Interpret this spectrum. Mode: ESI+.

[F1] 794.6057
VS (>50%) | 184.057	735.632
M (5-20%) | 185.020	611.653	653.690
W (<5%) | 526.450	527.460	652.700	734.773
Ion formula probably C46H85NO7P+. RT = 56.2 min

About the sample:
Source: Homo sapiens
Instrument: LTQ Orbitrap Velos
Sample metadata: method: lipidomics LC-MS/MS, positive mode, HSS T3, LTQ Orbitrap Velos; material: primary lung fibroblasts; time: 48 h; treatment: mock infection (no virus)
Data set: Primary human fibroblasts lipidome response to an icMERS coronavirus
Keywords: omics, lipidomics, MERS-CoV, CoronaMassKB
